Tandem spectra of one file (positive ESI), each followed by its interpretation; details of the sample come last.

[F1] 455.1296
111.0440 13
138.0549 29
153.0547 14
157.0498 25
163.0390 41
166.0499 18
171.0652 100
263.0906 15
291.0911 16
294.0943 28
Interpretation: Tentative formulas, best first: C19H23N2O11+ 0.30. Elutes at 1.0 min.

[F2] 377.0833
147.0443 17 C9H7O2+
163.0390 45 C9H7O3+
180.0291 100
185.0210 20 C9H6NaO3+
197.0423 11 C7H10NaO5+
198.0400 15
215.0526 55 C7H12NaO6+
233.0266 25 C6H10NaO8+
359.0739 10 C16H16NaO8+ (H2O lost)
377.0843 77 C16H18NaO9+ (precursor)
Interpretation: Tentative composition C16H18NaO9+. Confidence 0.83. Elutes at 1.0 min.

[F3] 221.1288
119.0492 12 C8H7O+
121.0648 17 C8H9O+
147.0441 87 C9H7O2+ (C3H10N2 lost)
148.0475 10
150.0914 20 C9H12NO+ (C3H5NO lost)
163.0389 6
178.1224 7 C11H16NO+ (HNCO lost)
204.1020 100 C12H14NO2+ (NH3 lost)
205.1054 20
221.1288 7 C12H17N2O2+ (precursor)
Interpretation: [M+H]+ of C12H16N2O2; best candidate, uncertain: N-(3-aminopropyl)-3-(4-hydroxyphenyl)prop-2-enimidic acid, NCCCNC(=O)C=Cc1ccc(O)cc1. Class: Cinnamic acids and derivatives. Confidence 0.68. Elutes at 1.0 min.
Structure candidates for C12H16N2O2 [M+H]+, most likely first: 0.68 N-(3-aminopropyl)-3-(4-hydroxyphenyl)prop-2-enimidic acid, NCCCNC(=O)C=Cc1ccc(O)cc1 | 0.32 something else

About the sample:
Source: Zea mays with Bacillus subtilis
MS platform: Q-Exactive
Preparation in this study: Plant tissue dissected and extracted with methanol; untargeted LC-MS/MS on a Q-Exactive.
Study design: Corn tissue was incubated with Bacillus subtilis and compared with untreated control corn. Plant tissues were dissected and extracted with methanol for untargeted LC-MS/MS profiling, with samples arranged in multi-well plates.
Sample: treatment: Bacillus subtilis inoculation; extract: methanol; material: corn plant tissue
Study: Corn-Bacillus Interaction V
